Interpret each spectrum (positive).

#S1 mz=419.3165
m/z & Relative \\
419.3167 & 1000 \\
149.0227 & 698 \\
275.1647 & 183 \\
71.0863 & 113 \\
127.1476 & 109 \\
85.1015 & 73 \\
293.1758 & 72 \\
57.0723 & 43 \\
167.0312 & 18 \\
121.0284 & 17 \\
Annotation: [M+H]+ of C26H42O4; probably Diisononyl phthalate, CC(C)CCCCCCOC(=O)c1ccccc1C(=O)OCCCCCCC(C)C or a near isomer. Class: Benzene and substituted derivatives. Confidence 0.76. RT = 293 s.
Chance of each structure for C26H42O4 [M+H]+: Diisononyl phthalate, CC(C)CCCCCCOC(=O)c1ccccc1C(=O)OCCCCCCC(C)C 0.76; Bis(3,5,5-trimethylhexyl) phthalate, CC(CCOC(=O)c1ccccc1C(=O)OCCC(C)CC(C)(C)C)CC(C)(C)C 0.08; something else 0.16
Fragment ions: 71.0863: C5H11+; 85.1015: C6H13+; 127.1476: C9H19+; 149.0227: C8H5O3+; 275.1647: C17H23O3+; 293.1758: C17H25O4+; 419.3167: C26H43O4+ precursor

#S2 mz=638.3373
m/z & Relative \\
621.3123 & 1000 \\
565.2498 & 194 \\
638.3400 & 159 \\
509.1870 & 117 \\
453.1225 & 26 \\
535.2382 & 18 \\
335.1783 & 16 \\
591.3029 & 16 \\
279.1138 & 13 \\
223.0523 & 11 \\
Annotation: Ion formula probably C33H54NO7P2+. Confidence 0.59. RT = 293 s.
Chance of each structure for C33H50O7P2 [M+NH4]+: CC(C)(C)c1ccc(OP2OCC3(CO2)COP(=O)(Oc2ccc(C(C)(C)C)cc2C(C)(C)C)OC3)c(C(C)(C)C)c1 0.39; something else 0.61
Fragment ions: 509.1870: C25H35O7P2+; 565.2498: C29H43O7P2+ (C4H11N lost); 621.3123: C33H51O7P2+ (NH3 lost); 638.3400: C33H54NO7P2+ precursor

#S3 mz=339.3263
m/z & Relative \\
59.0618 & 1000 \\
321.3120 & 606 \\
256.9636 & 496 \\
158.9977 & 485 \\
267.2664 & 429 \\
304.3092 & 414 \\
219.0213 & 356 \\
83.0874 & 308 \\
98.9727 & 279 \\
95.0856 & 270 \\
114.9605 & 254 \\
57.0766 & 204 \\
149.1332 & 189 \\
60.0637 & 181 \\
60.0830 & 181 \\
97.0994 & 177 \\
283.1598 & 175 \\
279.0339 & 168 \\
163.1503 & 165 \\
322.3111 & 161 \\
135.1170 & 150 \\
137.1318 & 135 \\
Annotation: Ion formula probably C22H43O2+. Another ion of the same compound would help confirm this. RT = 295 s

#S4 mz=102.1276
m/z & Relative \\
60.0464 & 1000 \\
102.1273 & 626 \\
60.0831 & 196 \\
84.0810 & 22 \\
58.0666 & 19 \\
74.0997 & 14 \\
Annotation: Ion formula probably C6H16N+. RT = 297 s

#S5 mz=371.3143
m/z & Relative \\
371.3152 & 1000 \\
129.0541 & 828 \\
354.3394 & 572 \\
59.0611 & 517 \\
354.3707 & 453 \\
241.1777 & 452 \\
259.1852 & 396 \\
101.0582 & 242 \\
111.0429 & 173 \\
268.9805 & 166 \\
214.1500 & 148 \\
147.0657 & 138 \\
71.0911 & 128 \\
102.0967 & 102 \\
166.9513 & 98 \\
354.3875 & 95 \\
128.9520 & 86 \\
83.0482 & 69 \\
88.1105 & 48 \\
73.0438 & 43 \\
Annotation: Ion C22H43O4+, likely [M+H]+ of C22H42O4; structure open. RT = 300 s

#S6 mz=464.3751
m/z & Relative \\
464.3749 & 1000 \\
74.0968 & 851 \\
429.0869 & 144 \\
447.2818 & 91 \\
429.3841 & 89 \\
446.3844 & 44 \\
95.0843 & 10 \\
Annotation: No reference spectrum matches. Ranked ion formulas (unconfirmed): C28H50NO4+ (score 0.55, explains 46%). The first would be C28H49NO4 as [M+H]+. Low-mass fragments fit 74.0968 C4H12N+. RT = 301 s

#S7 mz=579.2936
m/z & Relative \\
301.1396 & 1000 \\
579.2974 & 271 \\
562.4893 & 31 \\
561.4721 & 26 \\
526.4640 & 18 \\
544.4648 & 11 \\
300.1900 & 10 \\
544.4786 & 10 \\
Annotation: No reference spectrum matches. Ranked ion formulas (unconfirmed): C32H44NaO8+ (score 0.14, explains 62%). RT = 303 s

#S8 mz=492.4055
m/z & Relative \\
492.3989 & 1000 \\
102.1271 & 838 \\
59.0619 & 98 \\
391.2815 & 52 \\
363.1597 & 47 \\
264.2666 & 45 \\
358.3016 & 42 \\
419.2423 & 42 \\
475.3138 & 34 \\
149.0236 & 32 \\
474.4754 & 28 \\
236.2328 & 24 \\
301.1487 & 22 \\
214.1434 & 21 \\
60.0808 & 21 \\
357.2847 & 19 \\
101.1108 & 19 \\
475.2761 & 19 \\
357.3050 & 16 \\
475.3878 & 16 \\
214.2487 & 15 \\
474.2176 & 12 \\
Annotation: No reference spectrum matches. Ranked ion formulas (unconfirmed): C30H54NO4+ (score 0.58, explains 47%). The first would be C30H53NO4 as [M+H]+. If C30H54NO4+: assigned ions: 391.2815 C24H39O4+, 264.2666 C18H34N+, 102.1271 C6H16N+. RT = 305 s

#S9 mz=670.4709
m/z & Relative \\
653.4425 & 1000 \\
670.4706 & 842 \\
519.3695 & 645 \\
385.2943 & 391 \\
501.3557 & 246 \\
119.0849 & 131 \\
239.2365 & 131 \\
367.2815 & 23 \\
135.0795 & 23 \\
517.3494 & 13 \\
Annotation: Ion formula probably C40H64NO7+. Confidence 0.62. RT = 306 s.
Fragment ions: 119.0849: C9H11+; 239.2365: C16H31O+; 385.2943: C22H41O5+; 501.3557: C31H49O5+; 653.4425: C40H61O7+ (NH3 lost); 670.4706: C40H64NO7+ precursor

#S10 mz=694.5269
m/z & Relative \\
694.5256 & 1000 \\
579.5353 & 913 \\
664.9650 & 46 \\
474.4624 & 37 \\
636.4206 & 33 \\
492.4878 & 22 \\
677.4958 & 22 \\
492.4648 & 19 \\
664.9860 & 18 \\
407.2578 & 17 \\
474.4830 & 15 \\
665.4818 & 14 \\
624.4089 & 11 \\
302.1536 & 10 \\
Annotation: Reads as inorganic or metal-containing ion. Confidence 0.80. RT = 308 s

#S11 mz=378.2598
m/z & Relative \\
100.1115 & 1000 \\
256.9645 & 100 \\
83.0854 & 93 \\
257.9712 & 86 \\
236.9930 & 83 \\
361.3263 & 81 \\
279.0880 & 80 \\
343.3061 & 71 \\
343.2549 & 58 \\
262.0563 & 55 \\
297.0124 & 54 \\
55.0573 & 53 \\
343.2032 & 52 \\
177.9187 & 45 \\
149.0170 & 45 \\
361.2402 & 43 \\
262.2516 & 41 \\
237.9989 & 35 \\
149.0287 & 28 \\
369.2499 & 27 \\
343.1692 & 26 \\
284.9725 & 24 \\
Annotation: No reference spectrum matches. No formula scored well. Low-mass fragments fit 100.1115 C6H14N+, 83.0854 C6H11+. RT = 313 s

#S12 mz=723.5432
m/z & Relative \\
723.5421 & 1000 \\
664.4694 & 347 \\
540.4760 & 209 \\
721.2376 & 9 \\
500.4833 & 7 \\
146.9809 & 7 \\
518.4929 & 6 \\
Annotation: A weak lead: SM 34:2;O2, C39H77N2O6P, [M+Na]+. Confidence 0.55. RT = 314 s.
Fragment ions: 664.4694: C36H68NNaO6P+ (C3H9N lost); 723.5421: C39H77N2NaO6P+ precursor

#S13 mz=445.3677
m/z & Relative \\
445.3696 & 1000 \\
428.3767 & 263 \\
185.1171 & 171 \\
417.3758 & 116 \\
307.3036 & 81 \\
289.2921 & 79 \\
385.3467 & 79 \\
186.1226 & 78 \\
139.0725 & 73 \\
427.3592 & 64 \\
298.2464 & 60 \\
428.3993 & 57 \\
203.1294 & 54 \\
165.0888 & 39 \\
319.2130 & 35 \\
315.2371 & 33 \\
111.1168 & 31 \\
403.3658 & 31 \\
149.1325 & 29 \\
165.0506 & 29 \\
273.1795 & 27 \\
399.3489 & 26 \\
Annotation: Ion formula probably C29H49O3+. A better scan would help confirm this. RT = 328 s

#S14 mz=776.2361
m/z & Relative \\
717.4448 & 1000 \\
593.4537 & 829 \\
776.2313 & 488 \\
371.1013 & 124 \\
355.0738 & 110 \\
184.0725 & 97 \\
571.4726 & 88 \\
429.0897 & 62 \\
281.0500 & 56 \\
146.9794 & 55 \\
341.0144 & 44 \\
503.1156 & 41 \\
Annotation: Reads as siloxane background ion. A better scan would help confirm this. Confidence 0.93. RT = 332 s

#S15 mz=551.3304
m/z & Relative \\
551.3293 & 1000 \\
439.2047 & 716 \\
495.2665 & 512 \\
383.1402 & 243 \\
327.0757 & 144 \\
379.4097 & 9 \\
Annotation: Tentatively bis(2,4-ditert-butylphenyl) phenyl phosphate, CC(C)(C)c1ccc(OP(=O)(Oc2ccccc2)Oc2ccc(C(C)(C)C)cc2C(C)(C)C)c(C(C)(C)C)c1 (C34H47O4P, [M+H]+). Class: Organic phosphoric acids and derivatives. Confidence 0.55. RT = 335 s.
Chance of each structure for C34H47O4P [M+H]+: bis(2,4-ditert-butylphenyl) phenyl phosphate, CC(C)(C)c1ccc(OP(=O)(Oc2ccccc2)Oc2ccc(C(C)(C)C)cc2C(C)(C)C)c(C(C)(C)C)c1 0.55; something else 0.45
Fragment ions: 327.0757: C18H16O4P+; 383.1402: C22H24O4P+; 439.2047: C26H32O4P+; 495.2665: C30H40O4P+ (C4H8 lost); 551.3293: C34H48O4P+ precursor

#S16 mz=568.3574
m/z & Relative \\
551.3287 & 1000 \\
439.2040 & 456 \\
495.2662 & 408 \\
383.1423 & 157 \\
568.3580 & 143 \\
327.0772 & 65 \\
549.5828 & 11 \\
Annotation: Ion C34H51NO4P+, likely [M+NH4]+ of C34H47O4P; structure open. Confidence 0.90. RT = 335 s.
Chance of each structure for C34H47O4P [M+NH4]+: bis(2,4-ditert-butylphenyl) phenyl phosphate, CC(C)(C)c1ccc(OP(=O)(Oc2ccccc2)Oc2ccc(C(C)(C)C)cc2C(C)(C)C)c(C(C)(C)C)c1 0.22; CC(C)(C)c1ccc(OP(=O)(Oc2ccc(C(C)(C)C)cc2)Oc2ccc(C(C)(C)C)cc2C(C)(C)C)cc1 (in silico) 0.12; something else 0.66
Fragment ions: 327.0772: C18H16O4P+; 383.1423: C22H24O4P+; 439.2040: C26H32O4P+; 495.2662: C30H40O4P+ (C4H11N lost); 551.3287: C34H48O4P+ (NH3 lost); 568.3580: C34H51NO4P+ precursor

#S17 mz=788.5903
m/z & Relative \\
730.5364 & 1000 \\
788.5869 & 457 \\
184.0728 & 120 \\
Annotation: Ion formula probably C42H83N3O8P+. Confidence 0.58. RT = 336 s.
Chance of each structure for C42H82N3O8P [M+H]+: CCCCCCCCCCCCCCCC(=O)OCC(COP(=O)([O-])OCC[N+](C)(C)C)OC(=O)CCCCCCCCCCCCC1(CCCC)N=N1 0.14; CCCCCCCCCCCCCCCCCC(=O)OCC(COP(=O)([O-])OCC[N+](C)(C)C)OC(=O)CCCCCCCCCCC1(CCCC)N=N1 0.05; CCCCCCCCCCCCCCCCCC(=O)OCC(COP(=O)([O-])OCC[N+](C)(C)C)OC(=O)CCCCC1(CCCCCCCCCC)N=N1 0.03; something else 0.78
Fragment ions: 184.0728: C5H15NO4P+; 730.5364: C40H77NO8P+ (C2H6N2 lost); 788.5869: C42H83N3O8P+ precursor

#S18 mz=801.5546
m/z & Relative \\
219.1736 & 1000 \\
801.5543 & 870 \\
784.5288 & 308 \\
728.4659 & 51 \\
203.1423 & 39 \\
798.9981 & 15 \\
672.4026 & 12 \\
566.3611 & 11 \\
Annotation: Tentatively Irganox 3114, CC(C)(C)c1cc(Cn2c(=O)n(Cc3cc(C(C)(C)C)c(O)c(C(C)(C)C)c3)c(=O)n(Cc3cc(C(C)(C)C)c(O)c(C(C)(C)C)c3)c2=O)cc(C(C)(C)C)c1O (C48H69N3O6, [M+NH4]+). Class: Benzene and substituted derivatives. Confidence 0.66. RT = 341 s.
Chance of each structure for C48H69N3O6 [M+NH4]+: Irganox 3114, CC(C)(C)c1cc(Cn2c(=O)n(Cc3cc(C(C)(C)C)c(O)c(C(C)(C)C)c3)c(=O)n(Cc3cc(C(C)(C)C)c(O)c(C(C)(C)C)c3)c2=O)cc(C(C)(C)C)c1O 0.66; something else 0.34
Fragment ions: 219.1736: C15H23O+; 728.4659: C44H62N3O6+ (C4H11N lost); 784.5288: C48H70N3O6+ (NH3 lost); 801.5543: C48H73N4O6+ precursor

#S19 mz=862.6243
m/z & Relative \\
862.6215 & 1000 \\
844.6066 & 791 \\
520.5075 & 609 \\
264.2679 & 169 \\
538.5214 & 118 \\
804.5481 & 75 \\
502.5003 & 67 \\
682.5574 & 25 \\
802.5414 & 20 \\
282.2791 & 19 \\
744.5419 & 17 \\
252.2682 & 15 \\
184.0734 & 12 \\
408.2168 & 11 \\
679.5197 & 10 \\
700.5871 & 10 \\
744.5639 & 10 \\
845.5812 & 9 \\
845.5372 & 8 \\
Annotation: A weak lead: Hex2Cer 34:1;O2, C46H87NO13, [M+H]+. Confidence 0.67. RT = 355 s.
Fragment ions: 264.2679: C18H34N+; 502.5003: C34H64NO+; 520.5075: C34H66NO2+; 538.5214: C34H68NO3+; 804.5481: C42H78NO13+ (C4H10 lost); 862.6215: C46H88NO13+ precursor

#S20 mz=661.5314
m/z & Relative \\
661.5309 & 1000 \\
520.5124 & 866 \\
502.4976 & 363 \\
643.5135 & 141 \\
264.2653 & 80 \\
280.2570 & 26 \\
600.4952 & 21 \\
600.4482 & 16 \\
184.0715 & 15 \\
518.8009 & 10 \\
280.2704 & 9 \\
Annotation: Likely the lipid PE-Cer 34:1;O2 (C36H73N2O6P, [M+H]+). Confidence 0.73. RT = 358 s.
Fragment ions: 502.4976: C34H64NO+; 643.5135: C36H72N2O5P+ (H2O lost); 661.5309: C36H74N2O6P+ precursor

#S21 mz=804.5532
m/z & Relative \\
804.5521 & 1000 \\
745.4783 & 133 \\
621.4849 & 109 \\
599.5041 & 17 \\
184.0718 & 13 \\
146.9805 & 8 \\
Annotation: Ion C44H80NNaO8P+, likely [M+Na]+ of C44H80NO8P; structure open. Class: Glycerophospholipids. Confidence 0.74. RT = 360 s.
Fragment ions: 146.9805: C2H5NaO4P+; 599.5041: C39H67O4+; 745.4783: C41H71NaO8P+ (C3H9N lost); 804.5521: C44H80NNaO8P+ precursor

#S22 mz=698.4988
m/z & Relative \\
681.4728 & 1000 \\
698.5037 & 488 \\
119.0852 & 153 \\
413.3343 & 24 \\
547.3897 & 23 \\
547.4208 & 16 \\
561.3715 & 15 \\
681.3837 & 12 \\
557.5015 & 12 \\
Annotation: Ion formula probably C42H68NO7+. Confidence 0.58. RT = 369 s.
Chance of each structure for C42H64O7 [M+NH4]+: CCCCCCCCCCCCCCCCCC(=O)OCC(O)C1OC(c2ccc(C)c(C)c2)OC2COC(c3ccc(C)c(C)c3)OC21 0.14; something else 0.86
Fragment ions: 119.0852: C9H11+; 681.4728: C42H65O7+ (NH3 lost); 698.5037: C42H68NO7+ precursor

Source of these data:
Organism: Homo sapiens
Sample metadata: clinical group: Normoglycemic; neuropathy: Neuropathy; material: plasma; method: reversed-phase LC-MS QTOF positive mode
Title: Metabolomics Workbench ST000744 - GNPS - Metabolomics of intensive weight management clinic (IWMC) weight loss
